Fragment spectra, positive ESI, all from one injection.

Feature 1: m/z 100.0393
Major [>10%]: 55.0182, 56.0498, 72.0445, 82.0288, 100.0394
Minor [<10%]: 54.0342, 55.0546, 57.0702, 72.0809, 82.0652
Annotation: [M+H]+ of C4H5NO2; best candidate, uncertain: Succinimide, O=C1CCC(=O)N1. Estimated probability 0.56. Retention 2 s.
Peaks:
  55.0182 = C3H3O+ (CH3NO lost)
  56.0498 = C3H6N+ (CO2 lost)
  72.0445 = C3H6NO+ (CO lost)
  82.0288 = C4H4NO+ (H2O lost)
  100.0394 = C4H6NO2+ (precursor)
Ranked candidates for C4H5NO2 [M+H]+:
  Succinimide, O=C1CCC(=O)N1 56%
  5-iminooxolan-2-one, N=C1CCC(=O)O1 12%
  other 32%

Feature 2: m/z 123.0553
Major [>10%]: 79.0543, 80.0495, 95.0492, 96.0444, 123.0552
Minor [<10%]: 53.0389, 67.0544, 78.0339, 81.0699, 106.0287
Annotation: Composition C6H7N2O+; not identified further. Retention 2 s.

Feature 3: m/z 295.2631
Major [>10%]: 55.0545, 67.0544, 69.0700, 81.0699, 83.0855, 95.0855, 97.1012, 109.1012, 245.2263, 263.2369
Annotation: A weak lead: FA 18:1;O methyl ester, C19H36O3, [M+H-H2O]+. Estimated probability 0.66. Retention 13 s.
Peaks:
  55.0545 = C4H7+
  67.0544 = C5H7+
  69.0700 = C5H9+
  81.0699 = C6H9+
  83.0855 = C6H11+
  95.0855 = C7H11+
  97.1012 = C7H13+ (C12H22O2 lost)
  109.1012 = C8H13+ (C11H22O2 lost)
  245.2263 = C18H29+ (CH6O2 lost)
  263.2369 = C18H31O+ (CH4O lost)

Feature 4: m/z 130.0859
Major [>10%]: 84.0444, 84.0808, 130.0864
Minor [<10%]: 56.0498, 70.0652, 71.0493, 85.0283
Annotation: [M+H]+ of C6H11NO2; best candidate, uncertain: Pipecolic acid, O=C(O)C1CCCCN1. Class: Carboxylic acids and derivatives. Estimated probability 0.70. Retention 15 s.
Peaks:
  56.0498 = C3H6N+ (C3H6O2 lost)
  84.0444 = C4H6NO+ (C2H6O lost)
  84.0808 = C5H10N+ (CH2O2 lost)
  130.0864 = C6H12NO2+ (precursor)
Ranked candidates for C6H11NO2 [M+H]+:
  Pipecolic acid, O=C(O)C1CCCCN1 70%
  other 30%

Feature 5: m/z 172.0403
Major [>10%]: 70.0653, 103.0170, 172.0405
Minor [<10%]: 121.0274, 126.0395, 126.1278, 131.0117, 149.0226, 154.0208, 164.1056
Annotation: Tentative composition C5H11NNaO2S+. A better scan would help confirm this. Retention 18 s.

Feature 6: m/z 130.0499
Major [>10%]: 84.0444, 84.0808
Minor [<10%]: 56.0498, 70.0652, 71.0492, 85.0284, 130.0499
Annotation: Composition C5H8NO3+; not identified further. Possibly formed in the source. Much of the strong signal is not assigned to this ion. Retention 22 s.

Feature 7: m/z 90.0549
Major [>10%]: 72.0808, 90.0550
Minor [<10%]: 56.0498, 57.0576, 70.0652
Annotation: Composition C3H8NO2+; not identified further. Much of the strong signal is not assigned to this ion. Retention 22 s.

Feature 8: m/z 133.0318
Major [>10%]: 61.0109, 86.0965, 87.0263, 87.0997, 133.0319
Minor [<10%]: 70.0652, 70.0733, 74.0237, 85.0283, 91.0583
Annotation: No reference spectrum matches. Formula: undetermined. Neutral losses: CH2O2 to 87.0263. Retention 22 s.

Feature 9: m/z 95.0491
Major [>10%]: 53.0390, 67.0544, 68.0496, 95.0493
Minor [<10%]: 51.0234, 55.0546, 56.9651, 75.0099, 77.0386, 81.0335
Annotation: Composition C6H7O+; not identified further. Possibly formed in the source. Estimated probability 1.00. Retention 23 s.
Peaks:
  51.0234 = C4H3+ (C2H4O lost)
  53.0390 = C4H5+ (C2H2O lost)
  67.0544 = C5H7+ (CO lost)
  77.0386 = C6H5+ (H2O lost)
  81.0335 = C5H5O+ (CH2 lost)
  95.0493 = C6H7O+ (precursor)

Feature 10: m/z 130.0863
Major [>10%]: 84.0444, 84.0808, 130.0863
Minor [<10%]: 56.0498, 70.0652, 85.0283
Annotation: [M+H]+ of C6H11NO2; best candidate, uncertain: Pipecolic acid, O=C(O)C1CCCCN1. Class: Carboxylic acids and derivatives. Estimated probability 0.70. Retention 27 s.
Peaks:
  56.0498 = C3H6N+ (C3H6O2 lost)
  84.0444 = C4H6NO+ (C2H6O lost)
  84.0808 = C5H10N+ (CH2O2 lost)
  130.0863 = C6H12NO2+ (precursor)
Ranked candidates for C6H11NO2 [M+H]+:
  Pipecolic acid, O=C(O)C1CCCCN1 70%
  other 30%

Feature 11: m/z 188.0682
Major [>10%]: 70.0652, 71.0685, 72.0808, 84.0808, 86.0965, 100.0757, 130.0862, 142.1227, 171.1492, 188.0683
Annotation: Tentative composition C9H11NNaO2+. Another ion of the same compound would help confirm this. Retention 28 s.

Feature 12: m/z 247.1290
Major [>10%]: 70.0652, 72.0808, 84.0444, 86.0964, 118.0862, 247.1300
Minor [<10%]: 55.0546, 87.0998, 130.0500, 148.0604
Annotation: Likely Val-Glu, CC(C)C(N)C(=O)NC(CCC(=O)O)C(=O)O or a close isomer (C10H18N2O5, [M+H]+). Estimated probability 0.71. Retention 30 s.
Peaks:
  55.0546 = C4H7+ (C6H12N2O5 lost)
  70.0652 = C4H8N+ (C6H11NO5 lost)
  72.0808 = C4H10N+ (C6H9NO5 lost)
  84.0444 = C4H6NO+ (C6H13NO4 lost)
  86.0964 = C5H12N+ (C5H7NO5 lost)
  118.0862 = C5H12NO2+ (C5H7NO3 lost)
  130.0500 = C5H8NO3+ (C5H11NO2 lost)
  148.0604 = C5H10NO4+ (C5H9NO lost)
  247.1300 = C10H19N2O5+ (precursor)
Ranked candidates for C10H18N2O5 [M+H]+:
  Val-Glu, CC(C)C(N)C(=O)NC(CCC(=O)O)C(=O)O 71%
  other 29%

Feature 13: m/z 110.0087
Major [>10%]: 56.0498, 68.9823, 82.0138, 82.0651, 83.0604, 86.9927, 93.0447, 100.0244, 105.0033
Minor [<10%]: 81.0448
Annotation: Likely magnesium adduct ion: MgC3H4NO2+. Estimated probability 0.80. Retention 31 s.

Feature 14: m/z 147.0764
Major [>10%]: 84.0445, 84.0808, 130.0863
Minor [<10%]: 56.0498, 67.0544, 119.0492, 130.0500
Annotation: Composition C5H11N2O3+; not identified further. Retention 32 s.

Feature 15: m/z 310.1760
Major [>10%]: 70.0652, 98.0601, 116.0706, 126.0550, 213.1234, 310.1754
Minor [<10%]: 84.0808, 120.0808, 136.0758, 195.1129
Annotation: Likely Pro-Pro-Pro, O=C(O)C1CCCN1C(=O)C1CCCN1C(=O)C1CCCN1 or a close isomer (C15H23N3O4, [M+H]+). Estimated probability 0.79. Retention 32 s.
Peaks:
  70.0652 = C4H8N+
  98.0601 = C5H8NO+
  116.0706 = C5H10NO2+ (C10H14N2O2 lost)
  126.0550 = C6H8NO2+ (C9H16N2O2 lost)
  136.0758 = C8H10NO+ (C7H14N2O3 lost)
  195.1129 = C10H15N2O2+ (C5H9NO2 lost)
  213.1234 = C10H17N2O3+ (C5H7NO lost)
  310.1754 = C15H24N3O4+ (precursor)
Ranked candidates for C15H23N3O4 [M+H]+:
  Pro-Pro-Pro, O=C(O)C1CCCN1C(=O)C1CCCN1C(=O)C1CCCN1 79%
  other 21%

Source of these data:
Sample origin: Mus musculus
Mass spectrometer: Q Exactive
Time: 89 days post infection
Method: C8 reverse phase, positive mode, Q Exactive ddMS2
Treatment: uninfected control
Material: small intestine contents
Data set: Mice GIMap Small-Intestine Positive
MassIVE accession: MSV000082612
